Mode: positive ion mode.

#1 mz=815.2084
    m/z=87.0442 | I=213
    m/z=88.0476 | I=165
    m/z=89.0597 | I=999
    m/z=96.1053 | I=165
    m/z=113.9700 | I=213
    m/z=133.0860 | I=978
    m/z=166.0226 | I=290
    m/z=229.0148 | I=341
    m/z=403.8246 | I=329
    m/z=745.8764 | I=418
Small ions: 89.0597 C4H9O2+, 87.0442 C4H7O2+. Commonly read as 89.0597 (polyethylene glycol unit), though other structures fit. No confident formula. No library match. Retention time: 1.1 min. Energy setting: 35.

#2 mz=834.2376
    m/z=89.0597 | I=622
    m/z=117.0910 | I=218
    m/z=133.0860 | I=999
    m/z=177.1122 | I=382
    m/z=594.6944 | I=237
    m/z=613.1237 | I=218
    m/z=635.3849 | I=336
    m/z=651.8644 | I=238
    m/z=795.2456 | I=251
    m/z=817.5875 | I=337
Small ions: 117.0910 C6H13O2+, 89.0597 C4H9O2+. Commonly read as 89.0597 (polyethylene glycol unit), though other structures fit. No confident formula. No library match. Retention time: 1.2 min. Energy setting: 35.

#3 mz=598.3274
    m/z=85.1011 | I=146 | label=C6H13+
    m/z=87.0441 | I=166 | label=C4H7O2+
    m/z=89.0597 | I=999 | label=C4H9O2+
    m/z=103.0389 | I=130 | label=C4H7O3+
    m/z=133.0861 | I=653
    m/z=177.1125 | I=365 | label=C8H17O4+
    m/z=241.2171 | I=182 | label=C15H29O2+
    m/z=265.1656 | I=122 | label=C12H25O6+
    m/z=371.2294 | I=199 | label=C19H33NO6+•
    m/z=553.4308 | I=137
Tentative composition C27H52NO11S+. This spectrum alone may not be enough to confirm it. Estimated probability 0.51. Retention time: 1.2 min. Energy setting: 35.

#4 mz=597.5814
    m/z=76.0717 | I=338
    m/z=87.0443 | I=549 | label=C4H7O2+
    m/z=89.0597 | I=999
    m/z=107.9021 | I=359
    m/z=133.0858 | I=773
    m/z=177.1124 | I=486
    m/z=190.8476 | I=333
    m/z=221.1392 | I=402
    m/z=250.0842 | I=335
Tentative composition C38H77O4+. Estimated probability 0.50. Retention time: 1.2 min. Energy setting: 35.

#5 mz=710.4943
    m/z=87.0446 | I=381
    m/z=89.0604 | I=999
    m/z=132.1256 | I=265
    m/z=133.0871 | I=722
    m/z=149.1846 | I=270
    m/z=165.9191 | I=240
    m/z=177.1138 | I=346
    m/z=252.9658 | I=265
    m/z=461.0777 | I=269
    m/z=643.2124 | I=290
Small ions: 89.0604 C4H9O2+, 87.0446 C4H7O2+. Commonly read as 89.0604 (polyethylene glycol unit), though other structures fit. No confident formula. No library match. The spectrum may be mixed. Retention time: 1.3 min. Energy setting: 35.

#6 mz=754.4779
    m/z=87.0440 | I=238 | label=C4H7O2+
    m/z=89.0597 | I=999 | label=C4H9O2+
    m/z=125.9192 | I=231
    m/z=131.0705 | I=307 | label=C6H11O3+
    m/z=133.0859 | I=786
    m/z=141.0251 | I=270
    m/z=173.1851 | I=259
    m/z=177.1122 | I=481 | label=C8H17O4+
    m/z=495.1879 | I=336
    m/z=678.0060 | I=374
Tentative composition C33H72NO17+. This scan alone may not settle the call. Estimated probability 0.71. Retention time: 1.3 min. Energy setting: 35.
Possible structures for C33H68O17 [M+NH4]+ (probability): COCCOCCOCCOCCOCCOCCOCCOCCOCCOCCOCCOCCOCCOCCOCCOCCO: 0.20; OCCCOCCOCCOCCOCCOCCOCCOCCOCCOCCOCCOCCOCCOCCOCCOCCO: 0.03; something else: 0.77

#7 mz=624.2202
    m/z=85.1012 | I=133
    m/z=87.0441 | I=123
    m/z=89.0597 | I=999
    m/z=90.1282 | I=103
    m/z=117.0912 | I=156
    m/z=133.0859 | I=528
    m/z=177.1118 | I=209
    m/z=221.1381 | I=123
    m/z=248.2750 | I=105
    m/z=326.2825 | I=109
Small ions: 117.0912 C6H13O2+, 89.0597 C4H9O2+, 87.0441 C4H7O2+, 85.1012 C6H13+. Commonly read as 89.0597 (polyethylene glycol unit), though other structures fit. No confident formula. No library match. Retention time: 1.3 min. Energy setting: 35.

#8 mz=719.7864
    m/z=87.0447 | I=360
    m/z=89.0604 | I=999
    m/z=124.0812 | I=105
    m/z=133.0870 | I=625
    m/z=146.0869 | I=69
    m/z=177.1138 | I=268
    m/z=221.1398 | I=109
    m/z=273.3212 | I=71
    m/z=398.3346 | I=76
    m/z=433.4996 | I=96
Small ions: 89.0604 C4H9O2+, 87.0447 C4H7O2+. Commonly read as 89.0604 (polyethylene glycol unit), though other structures fit. No confident formula. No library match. Retention time: 1.3 min. Energy setting: 35.

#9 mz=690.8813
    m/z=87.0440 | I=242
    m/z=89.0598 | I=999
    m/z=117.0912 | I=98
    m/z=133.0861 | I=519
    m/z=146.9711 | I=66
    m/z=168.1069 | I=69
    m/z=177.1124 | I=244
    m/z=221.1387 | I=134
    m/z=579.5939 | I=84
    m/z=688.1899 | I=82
Small ions: 117.0912 C6H13O2+, 89.0598 C4H9O2+, 87.0440 C4H7O2+. Commonly read as 89.0598 (polyethylene glycol unit), though other structures fit. No confident formula. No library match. Retention time: 1.3 min. Energy setting: 35.

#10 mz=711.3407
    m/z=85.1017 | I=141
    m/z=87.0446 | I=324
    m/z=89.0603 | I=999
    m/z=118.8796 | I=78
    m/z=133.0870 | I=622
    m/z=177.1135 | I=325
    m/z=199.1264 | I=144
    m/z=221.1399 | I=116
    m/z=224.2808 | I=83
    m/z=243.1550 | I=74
Small ions: 89.0603 C4H9O2+, 87.0446 C4H7O2+, 85.1017 C6H13+. Commonly read as 89.0603 (polyethylene glycol unit), though other structures fit. No confident formula. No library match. Retention time: 1.3 min. Energy setting: 35.

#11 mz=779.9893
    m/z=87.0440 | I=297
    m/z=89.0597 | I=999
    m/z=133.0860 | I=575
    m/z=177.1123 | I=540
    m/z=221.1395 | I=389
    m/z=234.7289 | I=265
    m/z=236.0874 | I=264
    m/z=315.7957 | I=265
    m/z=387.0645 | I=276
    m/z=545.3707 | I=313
Small ions: 89.0597 C4H9O2+, 87.0440 C4H7O2+. Commonly read as 89.0597 (polyethylene glycol unit), though other structures fit. No confident formula. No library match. Retention time: 1.3 min. Energy setting: 35.

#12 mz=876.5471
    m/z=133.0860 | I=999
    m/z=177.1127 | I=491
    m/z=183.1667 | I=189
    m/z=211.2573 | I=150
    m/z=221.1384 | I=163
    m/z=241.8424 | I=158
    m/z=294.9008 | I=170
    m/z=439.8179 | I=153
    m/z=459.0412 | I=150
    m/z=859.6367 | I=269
No confident formula. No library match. Retention time: 1.3 min. Energy setting: 35.

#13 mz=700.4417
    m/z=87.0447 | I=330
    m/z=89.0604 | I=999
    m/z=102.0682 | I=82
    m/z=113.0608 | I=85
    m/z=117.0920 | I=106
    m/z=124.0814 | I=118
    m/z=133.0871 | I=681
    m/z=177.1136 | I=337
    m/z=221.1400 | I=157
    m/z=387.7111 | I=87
Small ions: 89.0604 C4H9O2+, 87.0447 C4H7O2+. Commonly read as 89.0604 (polyethylene glycol unit), though other structures fit. No confident formula. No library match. Retention time: 1.3 min. Energy setting: 35.

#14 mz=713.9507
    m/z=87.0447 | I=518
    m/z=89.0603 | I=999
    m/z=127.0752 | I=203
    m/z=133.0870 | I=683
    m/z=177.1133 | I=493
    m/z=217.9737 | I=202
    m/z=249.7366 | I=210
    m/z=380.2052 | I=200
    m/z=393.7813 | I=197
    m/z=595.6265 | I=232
Small ions: 127.0752 C7H11O2+, 89.0603 C4H9O2+, 87.0447 C4H7O2+. Commonly read as 89.0603 (polyethylene glycol unit), though other structures fit. No confident formula. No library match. Retention time: 1.3 min. Energy setting: 35.

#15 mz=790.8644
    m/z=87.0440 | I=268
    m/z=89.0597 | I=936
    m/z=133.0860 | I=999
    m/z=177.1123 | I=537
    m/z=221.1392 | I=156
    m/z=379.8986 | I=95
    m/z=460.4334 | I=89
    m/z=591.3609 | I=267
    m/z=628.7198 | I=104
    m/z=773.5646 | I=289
Small ions: 89.0597 C4H9O2+, 87.0440 C4H7O2+. Commonly read as 89.0597 (polyethylene glycol unit), though other structures fit. No confident formula. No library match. Retention time: 1.3 min. Energy setting: 35.

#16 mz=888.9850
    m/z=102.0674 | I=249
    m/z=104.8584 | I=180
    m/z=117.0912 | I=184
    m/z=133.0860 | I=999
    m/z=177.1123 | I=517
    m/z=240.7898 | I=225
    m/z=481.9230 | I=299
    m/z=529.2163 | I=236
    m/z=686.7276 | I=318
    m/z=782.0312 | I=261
Small ions: 117.0912 C6H13O2+. No confident formula. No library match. Retention time: 1.4 min. Energy setting: 35.

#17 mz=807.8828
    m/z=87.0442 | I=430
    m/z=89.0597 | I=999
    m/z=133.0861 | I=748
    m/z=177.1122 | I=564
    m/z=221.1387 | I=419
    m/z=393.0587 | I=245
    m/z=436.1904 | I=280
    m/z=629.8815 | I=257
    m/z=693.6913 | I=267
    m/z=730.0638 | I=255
Small ions: 89.0597 C4H9O2+, 87.0442 C4H7O2+. Commonly read as 89.0597 (polyethylene glycol unit), though other structures fit. No confident formula. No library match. Retention time: 1.4 min. Energy setting: 35.

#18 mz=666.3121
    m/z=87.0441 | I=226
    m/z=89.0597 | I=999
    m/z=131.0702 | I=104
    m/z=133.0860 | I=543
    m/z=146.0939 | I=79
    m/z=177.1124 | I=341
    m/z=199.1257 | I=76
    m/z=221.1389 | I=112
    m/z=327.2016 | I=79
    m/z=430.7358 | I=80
Small ions: 131.0702 C6H11O3+, 89.0597 C4H9O2+, 87.0441 C4H7O2+. Commonly read as 89.0597 (polyethylene glycol unit), though other structures fit. No confident formula. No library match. The spectrum may be mixed. Retention time: 1.4 min. Energy setting: 35.

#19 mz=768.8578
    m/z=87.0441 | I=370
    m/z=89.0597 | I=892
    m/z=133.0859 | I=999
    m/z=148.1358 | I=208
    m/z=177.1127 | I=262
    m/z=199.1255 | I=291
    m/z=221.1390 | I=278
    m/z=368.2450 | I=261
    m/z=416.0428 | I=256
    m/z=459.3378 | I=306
Small ions: 89.0597 C4H9O2+, 87.0441 C4H7O2+. Commonly read as 89.0597 (polyethylene glycol unit), though other structures fit. No confident formula. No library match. Retention time: 1.4 min. Energy setting: 35.

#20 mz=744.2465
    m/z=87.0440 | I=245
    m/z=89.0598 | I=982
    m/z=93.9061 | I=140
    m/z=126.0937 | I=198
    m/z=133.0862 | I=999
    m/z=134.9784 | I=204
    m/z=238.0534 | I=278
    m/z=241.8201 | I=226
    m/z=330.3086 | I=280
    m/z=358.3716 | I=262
Small ions: 89.0598 C4H9O2+, 87.0440 C4H7O2+. Commonly read as 89.0598 (polyethylene glycol unit), though other structures fit. No confident formula. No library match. Retention time: 1.4 min. Energy setting: 35.

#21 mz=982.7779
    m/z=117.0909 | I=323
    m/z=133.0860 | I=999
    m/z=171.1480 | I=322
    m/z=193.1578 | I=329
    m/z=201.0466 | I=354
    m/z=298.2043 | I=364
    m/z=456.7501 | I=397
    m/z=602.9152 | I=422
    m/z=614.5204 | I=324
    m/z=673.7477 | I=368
Small ions: 117.0909 C6H13O2+. No confident formula. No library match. Retention time: 1.4 min. Energy setting: 35.

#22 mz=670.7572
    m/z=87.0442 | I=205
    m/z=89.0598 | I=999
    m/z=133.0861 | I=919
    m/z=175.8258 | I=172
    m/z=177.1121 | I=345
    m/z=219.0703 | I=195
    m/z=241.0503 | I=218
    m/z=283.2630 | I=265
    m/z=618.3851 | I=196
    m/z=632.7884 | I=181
Small ions: 89.0598 C4H9O2+, 87.0442 C4H7O2+. Commonly read as 89.0598 (polyethylene glycol unit), though other structures fit. No confident formula. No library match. Retention time: 1.4 min. Energy setting: 35.

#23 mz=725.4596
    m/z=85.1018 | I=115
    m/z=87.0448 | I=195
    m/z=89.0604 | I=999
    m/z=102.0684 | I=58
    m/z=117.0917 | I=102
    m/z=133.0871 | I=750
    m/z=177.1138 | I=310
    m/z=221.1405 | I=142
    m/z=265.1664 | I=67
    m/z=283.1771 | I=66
Small ions: 117.0917 C6H13O2+, 89.0604 C4H9O2+, 87.0448 C4H7O2+, 85.1018 C6H13+. Commonly read as 89.0604 (polyethylene glycol unit), though other structures fit. No confident formula. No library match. Retention time: 1.4 min. Energy setting: 35.

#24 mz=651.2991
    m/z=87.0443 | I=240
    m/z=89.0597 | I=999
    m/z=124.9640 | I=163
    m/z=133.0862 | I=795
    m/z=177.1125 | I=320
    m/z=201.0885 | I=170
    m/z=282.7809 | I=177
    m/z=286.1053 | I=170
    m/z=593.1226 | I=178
Small ions: 89.0597 C4H9O2+, 87.0443 C4H7O2+. Commonly read as 89.0597 (polyethylene glycol unit), though other structures fit. Tentative formulas, best first: C26H52O16P+, score 0.14. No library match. The spectrum may be mixed. Retention time: 1.4 min. Energy setting: 35.

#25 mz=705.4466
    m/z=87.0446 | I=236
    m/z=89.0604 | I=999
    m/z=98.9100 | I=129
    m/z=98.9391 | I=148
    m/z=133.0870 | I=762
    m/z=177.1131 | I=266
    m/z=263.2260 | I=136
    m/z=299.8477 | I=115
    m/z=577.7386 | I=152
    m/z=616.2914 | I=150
Small ions: 89.0604 C4H9O2+, 87.0446 C4H7O2+. Commonly read as 89.0604 (polyethylene glycol unit), though other structures fit. No confident formula. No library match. Retention time: 1.4 min. Energy setting: 35.

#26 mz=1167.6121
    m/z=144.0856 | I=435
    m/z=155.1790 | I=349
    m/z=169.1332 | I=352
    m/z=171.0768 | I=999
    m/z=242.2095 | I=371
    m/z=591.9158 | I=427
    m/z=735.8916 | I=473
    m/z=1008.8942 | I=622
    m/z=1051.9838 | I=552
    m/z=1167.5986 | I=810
Small ions: 171.0768 C7H11N2O3+, 155.1790 C11H23+. No confident formula. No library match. Retention time: 1.5 min. Energy setting: 35.

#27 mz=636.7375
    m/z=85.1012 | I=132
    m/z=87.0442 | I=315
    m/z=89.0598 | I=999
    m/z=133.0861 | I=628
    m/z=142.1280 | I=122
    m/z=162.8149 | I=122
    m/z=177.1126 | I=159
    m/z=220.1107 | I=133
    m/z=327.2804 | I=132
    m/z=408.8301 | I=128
Small ions: 89.0598 C4H9O2+, 87.0442 C4H7O2+, 85.1012 C6H13+. Commonly read as 89.0598 (polyethylene glycol unit), though other structures fit. No confident formula. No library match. Retention time: 1.5 min. Energy setting: 35.

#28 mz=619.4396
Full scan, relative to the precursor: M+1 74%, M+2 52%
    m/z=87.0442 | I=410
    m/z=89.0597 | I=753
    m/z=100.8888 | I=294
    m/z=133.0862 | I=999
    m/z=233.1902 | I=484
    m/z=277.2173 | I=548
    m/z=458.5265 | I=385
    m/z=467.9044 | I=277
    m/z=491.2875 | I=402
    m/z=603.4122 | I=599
Small ions: 89.0597 C4H9O2+, 87.0442 C4H7O2+. Commonly read as 89.0597 (polyethylene glycol unit), though other structures fit. No confident formula. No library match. Retention time: 1.5 min. Energy setting: 35.

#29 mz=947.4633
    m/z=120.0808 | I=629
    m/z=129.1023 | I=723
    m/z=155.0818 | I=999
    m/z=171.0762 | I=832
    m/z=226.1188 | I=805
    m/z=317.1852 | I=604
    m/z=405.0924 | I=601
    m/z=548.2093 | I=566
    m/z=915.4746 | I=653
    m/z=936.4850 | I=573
Small ions: 171.0762 C7H11N2O3+, 155.0818 C7H11N2O2+, 129.1023 C6H13N2O+, 120.0808 C8H10N+. Commonly read as 120.0808 (phenylalanine immonium), though other structures fit. No confident formula. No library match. Retention time: 1.5 min. Energy setting: 35.

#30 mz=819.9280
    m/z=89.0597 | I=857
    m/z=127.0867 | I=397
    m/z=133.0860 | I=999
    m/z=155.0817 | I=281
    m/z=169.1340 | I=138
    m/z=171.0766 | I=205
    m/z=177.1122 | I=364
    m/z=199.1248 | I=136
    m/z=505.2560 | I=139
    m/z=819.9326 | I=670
Small ions: 171.0766 C7H11N2O3+, 169.1340 C9H17N2O+, 155.0817 C7H11N2O2+, 127.0867 C6H11N2O+, 89.0597 C4H9O2+. Commonly read as 89.0597 (polyethylene glycol unit), though other structures fit. No confident formula. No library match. Retention time: 1.6 min. Energy setting: 35.

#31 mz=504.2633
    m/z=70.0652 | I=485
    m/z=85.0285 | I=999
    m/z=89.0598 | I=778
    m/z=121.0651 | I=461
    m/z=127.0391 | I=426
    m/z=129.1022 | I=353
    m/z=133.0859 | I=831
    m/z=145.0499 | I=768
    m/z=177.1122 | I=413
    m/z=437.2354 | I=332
Small ions: 145.0499 C6H9O4+, 129.1022 C6H13N2O+, 127.0391 C6H7O3+, 121.0651 C8H9O+, 89.0598 C4H9O2+, 85.0285 C4H5O2+, 70.0652 C4H8N+. Commonly read as 89.0598 (polyethylene glycol unit), 70.0652 (proline immonium), though other structures fit. No confident formula. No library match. The spectrum may be mixed. Retention time: 1.7 min. Energy setting: 35.

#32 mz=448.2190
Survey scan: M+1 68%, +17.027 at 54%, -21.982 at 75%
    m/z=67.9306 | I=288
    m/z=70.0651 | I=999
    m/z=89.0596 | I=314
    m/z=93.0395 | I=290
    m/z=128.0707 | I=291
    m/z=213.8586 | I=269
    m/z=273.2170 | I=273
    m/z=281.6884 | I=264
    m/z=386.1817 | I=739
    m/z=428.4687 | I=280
Small ions: 128.0707 C6H10NO2+, 89.0596 C4H9O2+, 70.0651 C4H8N+. Commonly read as 89.0596 (polyethylene glycol unit), 70.0651 (proline immonium), though other structures fit. No confident formula. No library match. Retention time: 1.7 min. Energy setting: 35.

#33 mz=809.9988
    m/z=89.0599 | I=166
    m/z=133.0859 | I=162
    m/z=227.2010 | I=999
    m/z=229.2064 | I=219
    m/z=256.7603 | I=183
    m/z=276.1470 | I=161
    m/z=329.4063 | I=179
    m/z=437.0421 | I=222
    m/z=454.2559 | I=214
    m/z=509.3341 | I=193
Small ions: 89.0599 C4H9O2+. Commonly read as 89.0599 (polyethylene glycol unit), though other structures fit. No confident formula. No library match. The spectrum may be mixed. Retention time: 1.8 min. Energy setting: 35.

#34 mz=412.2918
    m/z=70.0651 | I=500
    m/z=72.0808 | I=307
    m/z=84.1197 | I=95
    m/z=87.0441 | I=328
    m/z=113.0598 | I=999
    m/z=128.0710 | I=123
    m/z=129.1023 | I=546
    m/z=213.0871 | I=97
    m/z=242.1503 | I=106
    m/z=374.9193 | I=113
Small ions: 129.1023 C6H13N2O+, 128.0710 C6H10NO2+, 113.0598 C6H9O2+, 87.0441 C4H7O2+, 72.0808 C4H10N+, 70.0651 C4H8N+. Commonly read as 70.0651 (proline immonium), though other structures fit. No confident formula. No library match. Retention time: 1.8 min. Energy setting: 35.

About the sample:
Species: Homo sapiens
Acquired on: Obitrap ID-X Tribrid
Clinical group: deceased body donor
Material: tibial bone
Method: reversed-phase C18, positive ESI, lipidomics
Decomposition stage: Fresh
Time: 2-10 days (fresh, pre-placement)
Data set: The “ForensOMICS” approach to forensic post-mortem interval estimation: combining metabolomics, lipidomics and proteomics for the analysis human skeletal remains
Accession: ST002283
